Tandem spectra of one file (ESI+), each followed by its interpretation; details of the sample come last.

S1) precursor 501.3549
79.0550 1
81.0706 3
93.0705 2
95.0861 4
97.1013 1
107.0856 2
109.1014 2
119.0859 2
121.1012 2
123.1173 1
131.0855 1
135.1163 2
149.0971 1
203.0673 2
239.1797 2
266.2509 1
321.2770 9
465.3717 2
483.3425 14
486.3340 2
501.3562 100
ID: C29H50NaO5+; most likely C29H50O5 as [M+Na]+. No structure assigned. Likely class: Prenol lipids. Confidence 0.94. Eluted at 442 s.
Candidates for C29H50O5 [M+Na]+, with the chance of each: CC1=C(C)C2(OO)OC(C)(CCCC(C)CCCC(C)CCCC(C)C)CCC23OC3(C)C1=O (9%); CC1=C2CCC(C)(CCCC(C)CCCC(C)CCCC(C)C)OC2(OO)C2(C)OC2(C)C1=O (8%); CC1=C(CCC(C)(O)CCCC(C)CCCC(C)CCCC(C)C)C(=O)C(CO)=C(CO)C1=O (5%); CC1=C(C)C(=O)C2(CCC(C)(CCCC(C)CCCC(C)CCCC(C)CO)O2)C(C)(O)C1=O (in silico) (4%); not listed (74%)
Peak assignments: 79.0550: C6H7+; 81.0706: C6H9+; 93.0705: C7H9+; 95.0861: C7H11+; 97.1013: C7H13+; 107.0856: C8H11+; 109.1014: C8H13+; 119.0859: C9H11+; 123.1173: C9H15+; 131.0855: C10H11+; 149.0971: C10H13O+; 203.0673: C10H12NaO3+; 239.1797: C18H23+; 321.2770: C19H38NaO2+; 486.3340: C28H47NaO5+•; 501.3562: C29H50NaO5+ precursor

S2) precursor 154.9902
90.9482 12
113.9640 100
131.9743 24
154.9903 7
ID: Likely iron adduct ion: FeC4H7N2O+. Confidence 0.86. Eluted at 420 s.

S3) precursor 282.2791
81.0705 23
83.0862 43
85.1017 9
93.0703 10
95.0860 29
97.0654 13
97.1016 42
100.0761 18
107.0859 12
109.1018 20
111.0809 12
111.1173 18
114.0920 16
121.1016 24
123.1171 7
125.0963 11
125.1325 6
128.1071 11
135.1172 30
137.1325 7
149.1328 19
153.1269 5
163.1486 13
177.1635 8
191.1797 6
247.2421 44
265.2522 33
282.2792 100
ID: Tentatively the lipid FA 18:1 amide (C18H35NO, [M+H]+). Confidence 0.52. Eluted at 435 s.
Peak assignments: 81.0705: C6H9+; 83.0862: C6H11+; 85.1017: C6H13+; 93.0703: C7H9+; 95.0860: C7H11+; 97.0654: C6H9O+; 97.1016: C7H13+; 100.0761: C5H10NO+; 107.0859: C8H11+; 109.1018: C8H13+; 111.0809: C7H11O+; 111.1173: C8H15+; 114.0920: C6H12NO+; 123.1171: C9H15+; 125.0963: C8H13O+; 125.1325: C9H17+; 128.1071: C7H14NO+; 137.1325: C10H17+; 149.1328: C11H17+; 153.1269: C10H17O+; 247.2421: C18H31+ (H2O + NH3 lost); 265.2522: C18H33O+ (NH3 lost); 282.2792: C18H36NO+ precursor

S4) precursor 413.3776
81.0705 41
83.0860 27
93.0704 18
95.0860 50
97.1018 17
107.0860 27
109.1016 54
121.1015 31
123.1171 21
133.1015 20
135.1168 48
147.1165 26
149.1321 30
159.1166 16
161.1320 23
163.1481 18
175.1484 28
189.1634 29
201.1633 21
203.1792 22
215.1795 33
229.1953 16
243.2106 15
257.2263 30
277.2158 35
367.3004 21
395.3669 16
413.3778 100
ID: C29H49O+; most likely C29H48O as [M+H]+. No structure assigned. Confidence 0.81. Eluted at 419 s.
Peak assignments: 81.0705: C6H9+; 83.0860: C6H11+; 93.0704: C7H9+; 95.0860: C7H11+; 97.1018: C7H13+; 107.0860: C8H11+; 109.1016: C8H13+; 123.1171: C9H15+; 149.1321: C11H17+; 159.1166: C12H15+; 161.1320: C12H17+; 163.1481: C12H19+; 175.1484: C13H19+; 189.1634: C14H21+; 201.1633: C15H21+; 203.1792: C15H23+; 215.1795: C16H23+; 229.1953: C17H25+; 243.2106: C18H27+; 257.2263: C19H29+; 395.3669: C29H47+ (H2O lost); 413.3778: C29H49O+ precursor

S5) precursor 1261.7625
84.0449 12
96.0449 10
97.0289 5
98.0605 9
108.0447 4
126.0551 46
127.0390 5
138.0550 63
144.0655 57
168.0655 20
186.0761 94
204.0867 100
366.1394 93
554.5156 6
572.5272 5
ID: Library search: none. No formula scored well. By mass alone: 168.0655 C8H10NO3+, 144.0655 C6H10NO3+, 138.0550 C7H8NO2+, 127.0390 C6H7O3+, 126.0551 C6H8NO2+, 98.0605 C5H8NO+, 97.0289 C5H5O2+, 96.0449 C5H6NO+, 84.0449 C4H6NO+. Eluted at 448 s.

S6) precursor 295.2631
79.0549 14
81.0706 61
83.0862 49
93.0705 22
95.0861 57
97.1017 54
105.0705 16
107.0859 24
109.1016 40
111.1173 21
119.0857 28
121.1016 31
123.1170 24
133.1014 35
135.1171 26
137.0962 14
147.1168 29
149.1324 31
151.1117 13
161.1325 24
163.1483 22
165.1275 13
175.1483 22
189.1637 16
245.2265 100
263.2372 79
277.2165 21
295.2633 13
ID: C19H35O2+; most likely C19H34O2 as [M+H]+. No structure assigned. Likely class: Fatty Acyls. Confidence 0.83. Eluted at 435 s.
Peak assignments: 79.0549: C6H7+; 81.0706: C6H9+; 83.0862: C6H11+; 93.0705: C7H9+; 95.0861: C7H11+; 97.1017: C7H13+; 105.0705: C8H9+; 107.0859: C8H11+; 109.1016: C8H13+; 111.1173: C8H15+; 119.0857: C9H11+; 123.1170: C9H15+; 137.0962: C9H13O+; 149.1324: C11H17+; 151.1117: C10H15O+; 161.1325: C12H17+; 163.1483: C12H19+; 165.1275: C11H17O+; 245.2265: C18H29+ (CH6O2 lost); 263.2372: C18H31O+ (CH4O lost); 295.2633: C19H35O2+ precursor

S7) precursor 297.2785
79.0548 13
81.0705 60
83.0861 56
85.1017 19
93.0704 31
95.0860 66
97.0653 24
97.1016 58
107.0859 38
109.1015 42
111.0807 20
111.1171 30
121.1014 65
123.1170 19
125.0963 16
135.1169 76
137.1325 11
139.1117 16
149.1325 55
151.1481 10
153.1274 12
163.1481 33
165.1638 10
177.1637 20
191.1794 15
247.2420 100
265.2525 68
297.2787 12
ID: C19H37O2+; most likely C19H36O2 as [M+H]+. No structure assigned. Likely class: Fatty Acyls. Confidence 0.84. Eluted at 449 s.
Peak assignments: 79.0548: C6H7+; 81.0705: C6H9+; 83.0861: C6H11+; 85.1017: C6H13+; 93.0704: C7H9+; 95.0860: C7H11+; 97.0653: C6H9O+; 97.1016: C7H13+; 107.0859: C8H11+; 109.1015: C8H13+; 111.0807: C7H11O+; 111.1171: C8H15+; 123.1170: C9H15+; 125.0963: C8H13O+; 137.1325: C10H17+; 139.1117: C9H15O+; 149.1325: C11H17+; 151.1481: C11H19+; 153.1274: C10H17O+; 163.1481: C12H19+; 165.1638: C12H21+; 247.2420: C18H31+ (CH6O2 lost); 265.2525: C18H33O+ (CH4O lost); 297.2787: C19H37O2+ precursor

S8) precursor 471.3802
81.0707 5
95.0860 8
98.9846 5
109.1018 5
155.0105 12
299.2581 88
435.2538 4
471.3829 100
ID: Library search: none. Ranked ion formulas (unconfirmed): C29H52NaO3+ (61% of fragment height). By mass alone: 109.1018 C8H13+, 95.0860 C7H11+. Eluted at 439 s.

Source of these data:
Species: Mus musculus
Acquired on: Q Exactive
Extract: methanol-water (4:1)
Health: healthy
Time: day 33
Treatment: iron-supplemented diet (0.6% Fe)
Method: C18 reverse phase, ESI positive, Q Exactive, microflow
Material: feces
Study: 09182020 Mouse diet study microflow
Accession: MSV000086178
